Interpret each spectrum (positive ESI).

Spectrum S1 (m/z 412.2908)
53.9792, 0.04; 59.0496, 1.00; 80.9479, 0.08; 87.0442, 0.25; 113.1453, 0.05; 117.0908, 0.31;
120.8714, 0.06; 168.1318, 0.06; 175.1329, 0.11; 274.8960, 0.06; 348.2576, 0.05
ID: Best ion formula, uncertain: C19H42NO8+. tR 4.5 min.
Structure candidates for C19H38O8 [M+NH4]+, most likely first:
0.10 CC(COC(C)COC(C)COC(C)COC(C)COC(C)CO)OC=O (in silico)
0.06 CC(O)COC(C)COC(C)COC(C)COC(C)COC(C)COC=O (in silico)
0.84 none of these
Assigned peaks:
59.0496 C3H7O+
87.0442 C4H7O2+
117.0908 C6H13O2+
175.1329 C9H19O3+

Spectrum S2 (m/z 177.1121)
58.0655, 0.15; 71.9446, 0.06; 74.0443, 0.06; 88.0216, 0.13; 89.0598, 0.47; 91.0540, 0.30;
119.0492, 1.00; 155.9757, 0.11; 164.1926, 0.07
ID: The ion is C8H17O4+. A better scan would help confirm this. Some main peaks are unassigned, so the spectrum may be mixed. tR 0.5 min.

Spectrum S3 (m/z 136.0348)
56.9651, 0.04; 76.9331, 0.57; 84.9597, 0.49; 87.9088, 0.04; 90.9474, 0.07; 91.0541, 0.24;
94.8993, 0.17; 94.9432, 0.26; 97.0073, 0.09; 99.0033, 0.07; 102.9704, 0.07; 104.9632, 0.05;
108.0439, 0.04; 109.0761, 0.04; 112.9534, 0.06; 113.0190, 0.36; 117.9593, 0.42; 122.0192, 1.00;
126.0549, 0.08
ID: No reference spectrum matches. No formula scored well. By mass alone: 91.0541 C7H7+. tR 0.3 min.

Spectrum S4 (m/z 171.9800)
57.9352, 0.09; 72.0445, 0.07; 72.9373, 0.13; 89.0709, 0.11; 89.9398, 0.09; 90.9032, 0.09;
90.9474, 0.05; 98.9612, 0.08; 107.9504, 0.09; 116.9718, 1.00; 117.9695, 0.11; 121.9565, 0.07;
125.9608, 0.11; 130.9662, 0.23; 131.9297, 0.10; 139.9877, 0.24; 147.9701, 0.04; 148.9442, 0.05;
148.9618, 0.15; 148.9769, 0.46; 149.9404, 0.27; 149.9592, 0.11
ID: Likely inorganic or metal-containing ion. tR 11.9 min.

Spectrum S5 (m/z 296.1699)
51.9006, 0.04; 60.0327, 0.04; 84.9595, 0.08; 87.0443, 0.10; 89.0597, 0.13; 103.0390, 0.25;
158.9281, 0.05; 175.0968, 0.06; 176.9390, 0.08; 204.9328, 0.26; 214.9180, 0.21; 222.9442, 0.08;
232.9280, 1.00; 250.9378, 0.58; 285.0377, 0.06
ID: Best ion formula, uncertain: C12H26NO7+. Some main peaks are unassigned, so the spectrum may be mixed. tR 2.3 min.

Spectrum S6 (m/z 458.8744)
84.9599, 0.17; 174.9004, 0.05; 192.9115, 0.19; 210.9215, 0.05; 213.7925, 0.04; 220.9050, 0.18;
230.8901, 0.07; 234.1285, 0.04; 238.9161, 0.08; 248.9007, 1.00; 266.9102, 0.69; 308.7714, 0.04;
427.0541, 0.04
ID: Likely inorganic or metal-containing ion. tR 12.1 min.

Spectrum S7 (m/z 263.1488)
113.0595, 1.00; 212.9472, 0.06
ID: Best ion formula, uncertain: C12H23O6+. This ion alone may not settle the call. tR 3.1 min.
Assigned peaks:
113.0595 C6H9O2+

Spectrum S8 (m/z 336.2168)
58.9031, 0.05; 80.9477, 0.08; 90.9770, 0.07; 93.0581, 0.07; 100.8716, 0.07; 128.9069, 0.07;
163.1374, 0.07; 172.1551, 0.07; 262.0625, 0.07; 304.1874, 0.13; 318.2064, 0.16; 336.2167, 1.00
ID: Best ion formula, uncertain: C19H30NO4+. tR 3.6 min.

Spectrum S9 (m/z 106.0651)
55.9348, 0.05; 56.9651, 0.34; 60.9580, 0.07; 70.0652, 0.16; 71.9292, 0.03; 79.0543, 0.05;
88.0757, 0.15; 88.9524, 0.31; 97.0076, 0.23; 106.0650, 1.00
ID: Best ion formula, uncertain: C7H8N+. A better scan would help confirm this. tR 0.4 min.

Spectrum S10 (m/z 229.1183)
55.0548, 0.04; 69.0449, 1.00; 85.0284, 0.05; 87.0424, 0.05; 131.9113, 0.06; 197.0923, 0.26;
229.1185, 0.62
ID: Best ion formula, uncertain: C10H17N2O4+. Likely class: Organooxygen compounds. tR 0.3 min.
Assigned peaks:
55.0548 C4H7+
69.0449 C3H5N2+
85.0284 C4H5O2+
197.0923 C9H13N2O3+ (loss of CH4O)
229.1185 precursor

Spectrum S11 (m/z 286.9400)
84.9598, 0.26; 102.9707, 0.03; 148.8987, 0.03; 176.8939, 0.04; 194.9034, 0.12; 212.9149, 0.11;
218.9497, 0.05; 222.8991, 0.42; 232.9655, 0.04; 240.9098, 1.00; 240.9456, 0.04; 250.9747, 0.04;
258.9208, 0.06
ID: Likely inorganic or metal-containing ion. tR 0.3 min.

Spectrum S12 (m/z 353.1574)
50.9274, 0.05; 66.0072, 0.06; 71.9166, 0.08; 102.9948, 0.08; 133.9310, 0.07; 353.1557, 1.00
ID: Best ion formula, uncertain: C16H26NaO7+. This ion alone may not settle the call. tR 5.0 min.

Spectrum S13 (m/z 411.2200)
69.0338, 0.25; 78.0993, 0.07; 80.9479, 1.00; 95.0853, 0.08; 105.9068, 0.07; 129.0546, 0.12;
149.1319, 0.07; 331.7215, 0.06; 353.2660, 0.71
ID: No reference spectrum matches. No formula scored well. By mass alone: 149.1319 C11H17+, 129.0546 C6H9O3+, 95.0853 C7H11+, 69.0338 C4H5O+. tR 6.9 min.

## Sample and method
Instrument: Q Exactive
Method: C18 positive mode Q Exactive
Run type: blank
Study: ONR Primary - Human-Plasma
Keywords: GNPS, metabolomics, sleep, humans
